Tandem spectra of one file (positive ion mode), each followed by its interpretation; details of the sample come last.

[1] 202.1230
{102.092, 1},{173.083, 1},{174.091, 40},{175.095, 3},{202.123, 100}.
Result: [M+H]+ of C13H15NO; best candidate, uncertain: 6-ethoxy-2,4-dimethylquinoline, CCOc1ccc2nc(C)cc(C)c2c1. Retention time: 13.8 min.
Peak formulas, by exact mass: 202.123 C13H16NO+ precursor; 174.091 C11H12NO+ (loss of C2H4)
Chance of each structure for C13H15NO [M+H]+: 6-ethoxy-2,4-dimethylquinoline, CCOc1ccc2nc(C)cc(C)c2c1: 0.66; not listed: 0.34

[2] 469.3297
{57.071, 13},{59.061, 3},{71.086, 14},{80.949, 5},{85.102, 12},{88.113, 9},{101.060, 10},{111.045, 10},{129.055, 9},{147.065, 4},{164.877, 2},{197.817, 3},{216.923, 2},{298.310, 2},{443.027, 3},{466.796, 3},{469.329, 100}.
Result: Ion formula probably C28H46NaO4+. Another ion of the same compound would help confirm this. Retention time: 13.7 min.
Peak formulas, by exact mass: 469.329 C28H46NaO4+ precursor; 147.065 C6H11O4+; 129.055 C6H9O3+; 111.045 C6H7O2+; 101.060 C5H9O2+; 85.102 C6H13+; 71.086 C5H11+; 57.071 C4H9+

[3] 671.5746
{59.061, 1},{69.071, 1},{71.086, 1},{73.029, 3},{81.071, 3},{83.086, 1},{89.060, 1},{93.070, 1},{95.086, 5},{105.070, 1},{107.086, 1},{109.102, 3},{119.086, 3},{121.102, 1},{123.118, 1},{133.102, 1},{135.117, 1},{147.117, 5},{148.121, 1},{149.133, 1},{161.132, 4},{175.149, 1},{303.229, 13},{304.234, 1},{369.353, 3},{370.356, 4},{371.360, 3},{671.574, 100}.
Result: Likely formula C45H76O2 ([M+Na]+, ion C45H76NaO2+). Likely class: Steroids and steroid derivatives. Retention time: 13.6 min.
Peak formulas, by exact mass: 671.574 C45H76NaO2+ precursor; 303.229 C18H32NaO2+; 175.149 C13H19+; 149.133 C11H17+; 147.117 C11H15+; 135.117 C10H15+; 133.102 C10H13+; 123.118 C9H15+; 121.102 C9H13+; 119.086 C9H11+; 109.102 C8H13+; 107.086 C8H11+; 105.070 C8H9+; 95.086 C7H11+; 93.070 C7H9+; 83.086 C6H11+; 81.071 C6H9+; 73.029 C3H5O2+; 71.086 C5H11+; 69.071 C5H9+

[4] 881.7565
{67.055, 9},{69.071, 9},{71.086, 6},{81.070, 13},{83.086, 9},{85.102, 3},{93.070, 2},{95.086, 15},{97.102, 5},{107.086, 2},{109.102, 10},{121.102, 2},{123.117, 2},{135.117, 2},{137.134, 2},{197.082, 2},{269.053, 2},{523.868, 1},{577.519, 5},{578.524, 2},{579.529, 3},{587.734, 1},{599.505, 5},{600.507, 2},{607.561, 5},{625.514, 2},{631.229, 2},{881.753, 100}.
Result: Low-mass fragments fit 137.134 C10H17+, 135.117 C10H15+, 123.117 C9H15+, 121.102 C9H13+, 109.102 C8H13+, 107.086 C8H11+, 97.102 C7H13+, 95.086 C7H11+, 93.070 C7H9+, 85.102 C6H13+, 83.086 C6H11+, 81.070 C6H9+, 71.086 C5H11+, 69.071 C5H9+, 67.055 C5H7+. Formula: undetermined. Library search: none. Retention time: 13.6 min.

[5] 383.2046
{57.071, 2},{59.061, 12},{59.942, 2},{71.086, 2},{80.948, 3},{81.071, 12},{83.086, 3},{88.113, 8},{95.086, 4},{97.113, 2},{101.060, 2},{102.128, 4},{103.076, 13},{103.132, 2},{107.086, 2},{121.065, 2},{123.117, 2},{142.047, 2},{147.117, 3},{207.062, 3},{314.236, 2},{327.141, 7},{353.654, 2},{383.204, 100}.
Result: [M+Na]+ of C18H32O7; best candidate, uncertain: Tributyl citrate, CCCCOC(=O)CC(O)(CC(=O)OCCCC)C(=O)OCCCC. Retention time: 13.7 min.
Peak formulas, by exact mass: 383.204 C18H32NaO7+ precursor; 327.141 C14H24NaO7+ (loss of C4H8); 207.062 C9H12NaO4+; 147.117 C11H15+; 123.117 C9H15+; 121.065 C8H9O+; 107.086 C8H11+; 103.076 C5H11O2+; 101.060 C5H9O2+; 95.086 C7H11+; 83.086 C6H11+; 81.071 C6H9+; 71.086 C5H11+; 57.071 C4H9+
Chance of each structure for C18H32O7 [M+Na]+: Tributyl citrate, CCCCOC(=O)CC(O)(CC(=O)OCCCC)C(=O)OCCCC: 0.68; not listed: 0.32

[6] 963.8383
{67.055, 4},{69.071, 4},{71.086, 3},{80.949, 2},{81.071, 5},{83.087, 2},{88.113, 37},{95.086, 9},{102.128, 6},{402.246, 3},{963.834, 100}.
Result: Ion formula probably C61H112NaO6+. A better scan would help confirm this. Retention time: 13.8 min.

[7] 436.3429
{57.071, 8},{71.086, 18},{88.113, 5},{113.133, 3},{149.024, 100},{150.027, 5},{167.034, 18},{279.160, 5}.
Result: Likely formula C26H42O4 ([M+NH4]+, ion C26H46NO4+). Likely class: Benzene and substituted derivatives. Retention time: 13.8 min.
Peak formulas, by exact mass: 279.160 C16H23O4+; 167.034 C8H7O4+; 149.024 C8H5O3+; 71.086 C5H11+; 57.071 C4H9+
Chance of each structure for C26H42O4 [M+NH4]+: Dinonyl phthalate, CCCCCCCCCOC(=O)c1ccccc1C(=O)OCCCCCCCCC: 0.11; Octyl decyl phthalate, CCCCCCCCCCOC(=O)c1ccccc1C(=O)OCCCCCCCC: 0.05; 1-O-heptyl 2-O-undecyl benzene-1,2-dicarboxylate, CCCCCCCCCCCOC(=O)c1ccccc1C(=O)OCCCCCCC: 0.04; bis(2-ethylheptyl) benzene-1,2-dicarboxylate, CCCCCC(CC)COC(=O)c1ccccc1C(=O)OCC(CC)CCCCC: 0.03; not listed: 0.77

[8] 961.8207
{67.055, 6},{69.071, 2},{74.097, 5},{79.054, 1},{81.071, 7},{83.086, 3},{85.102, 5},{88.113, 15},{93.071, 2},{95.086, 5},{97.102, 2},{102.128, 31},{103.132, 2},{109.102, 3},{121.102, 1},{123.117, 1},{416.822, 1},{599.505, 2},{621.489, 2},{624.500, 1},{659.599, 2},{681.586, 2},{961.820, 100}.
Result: Ion formula C61H110NaO6+; adduct and structure open. Retention time: 13.6 min.

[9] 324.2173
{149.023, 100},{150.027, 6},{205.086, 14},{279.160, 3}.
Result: [M+NH4]+ of C18H26O4; a weak lead is 2-O-(3-methylbutyl) 1-O-pentyl benzene-1,2-dicarboxylate, CCCCCOC(=O)c1ccccc1C(=O)OCCC(C)C or something close to it. Likely class: Benzene and substituted derivatives. Retention time: 13.6 min.
Peak formulas, by exact mass: 149.023 C8H5O3+

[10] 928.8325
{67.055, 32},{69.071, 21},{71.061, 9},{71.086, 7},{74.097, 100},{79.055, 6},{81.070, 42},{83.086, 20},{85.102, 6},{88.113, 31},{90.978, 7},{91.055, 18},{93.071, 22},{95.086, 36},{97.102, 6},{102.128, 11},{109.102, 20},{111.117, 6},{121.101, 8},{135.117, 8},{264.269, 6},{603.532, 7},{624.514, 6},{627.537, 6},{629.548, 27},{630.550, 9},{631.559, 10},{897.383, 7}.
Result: Ion formula probably C57H111NNaO6+. Another ion of the same compound would help confirm this. Retention time: 13.7 min.
Peak formulas, by exact mass: 629.548 C39H74NaO4+; 627.537 C39H72NaO4+; 603.532 C37H72NaO4+; 135.117 C10H15+; 121.101 C9H13+; 111.117 C8H15+; 109.102 C8H13+; 102.128 C6H16N+; 97.102 C7H13+; 95.086 C7H11+; 93.071 C7H9+; 91.055 C7H7+; 88.113 C5H14N+; 85.102 C6H13+; 83.086 C6H11+; 81.070 C6H9+; 79.055 C6H7+; 74.097 C4H12N+; 71.086 C5H11+; 69.071 C5H9+; 67.055 C5H7+

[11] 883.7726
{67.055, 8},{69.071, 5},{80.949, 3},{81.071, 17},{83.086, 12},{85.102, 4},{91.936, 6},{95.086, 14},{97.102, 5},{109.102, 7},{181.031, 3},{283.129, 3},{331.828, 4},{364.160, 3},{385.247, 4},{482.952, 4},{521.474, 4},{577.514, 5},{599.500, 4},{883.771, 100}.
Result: Likely formula C55H104O6 ([M+Na]+, ion C55H104NaO6+). Likely class: Glycerolipids. A better scan would help confirm this. Retention time: 13.6 min.
Peak formulas, by exact mass: 883.771 C55H104NaO6+ precursor; 599.500 C37H68NaO4+; 521.474 C35H62NaO+; 109.102 C8H13+; 97.102 C7H13+; 95.086 C7H11+; 85.102 C6H13+; 83.086 C6H11+; 81.071 C6H9+; 69.071 C5H9+; 67.055 C5H7+

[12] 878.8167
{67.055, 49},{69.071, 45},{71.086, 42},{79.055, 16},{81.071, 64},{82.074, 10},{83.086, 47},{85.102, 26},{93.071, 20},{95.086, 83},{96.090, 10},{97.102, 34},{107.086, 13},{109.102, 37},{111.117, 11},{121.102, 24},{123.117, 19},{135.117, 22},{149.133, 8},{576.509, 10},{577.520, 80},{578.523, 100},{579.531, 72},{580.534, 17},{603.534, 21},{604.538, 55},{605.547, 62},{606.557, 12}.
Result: Ion formula C55H108NO6+; adduct and structure open. Likely class: Glycerolipids. A better scan would help confirm this. Retention time: 13.6 min.
Peak formulas, by exact mass: 577.520 C37H69O4+; 149.133 C11H17+; 135.117 C10H15+; 123.117 C9H15+; 121.102 C9H13+; 111.117 C8H15+; 109.102 C8H13+; 107.086 C8H11+; 97.102 C7H13+; 95.086 C7H11+; 93.071 C7H9+; 85.102 C6H13+; 83.086 C6H11+; 81.071 C6H9+; 79.055 C6H7+; 71.086 C5H11+; 69.071 C5H9+; 67.055 C5H7+

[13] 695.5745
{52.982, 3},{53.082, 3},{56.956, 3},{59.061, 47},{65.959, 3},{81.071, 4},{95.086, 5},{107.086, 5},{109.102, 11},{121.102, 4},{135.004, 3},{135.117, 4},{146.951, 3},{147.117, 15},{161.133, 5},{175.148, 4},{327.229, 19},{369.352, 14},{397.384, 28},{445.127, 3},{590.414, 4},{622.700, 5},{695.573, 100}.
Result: Ion formula probably C47H76NaO2+. Likely class: Steroids and steroid derivatives. A better scan would help confirm this. Retention time: 13.7 min.
Peak formulas, by exact mass: 695.573 C47H76NaO2+ precursor; 327.229 C20H32NaO2+; 161.133 C12H17+; 147.117 C11H15+; 135.117 C10H15+; 121.102 C9H13+; 109.102 C8H13+; 107.086 C8H11+; 95.086 C7H11+; 81.071 C6H9+

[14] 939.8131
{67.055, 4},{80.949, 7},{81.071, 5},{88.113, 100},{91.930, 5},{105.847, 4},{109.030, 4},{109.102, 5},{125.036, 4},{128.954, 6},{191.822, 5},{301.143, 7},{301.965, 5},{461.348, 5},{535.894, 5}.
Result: Low-mass fragments fit 109.102 C8H13+, 88.113 C5H14N+. Formula: undetermined. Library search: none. Retention time: 13.7 min.

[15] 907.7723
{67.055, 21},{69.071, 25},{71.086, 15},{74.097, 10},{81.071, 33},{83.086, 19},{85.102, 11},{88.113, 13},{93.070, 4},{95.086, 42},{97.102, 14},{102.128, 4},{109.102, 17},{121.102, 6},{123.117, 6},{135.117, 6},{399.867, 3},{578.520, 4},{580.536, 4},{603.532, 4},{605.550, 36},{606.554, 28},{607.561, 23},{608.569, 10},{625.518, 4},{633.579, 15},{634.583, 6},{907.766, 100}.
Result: Low-mass fragments fit 135.117 C10H15+, 123.117 C9H15+, 121.102 C9H13+, 109.102 C8H13+, 102.128 C6H16N+, 97.102 C7H13+, 95.086 C7H11+, 93.070 C7H9+, 88.113 C5H14N+, 85.102 C6H13+, 83.086 C6H11+, 81.071 C6H9+, 74.097 C4H12N+, 71.086 C5H11+, 69.071 C5H9+, 67.055 C5H7+. Formula: undetermined. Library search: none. Retention time: 13.7 min.

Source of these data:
Organism or sample type: Homo sapiens
Preparation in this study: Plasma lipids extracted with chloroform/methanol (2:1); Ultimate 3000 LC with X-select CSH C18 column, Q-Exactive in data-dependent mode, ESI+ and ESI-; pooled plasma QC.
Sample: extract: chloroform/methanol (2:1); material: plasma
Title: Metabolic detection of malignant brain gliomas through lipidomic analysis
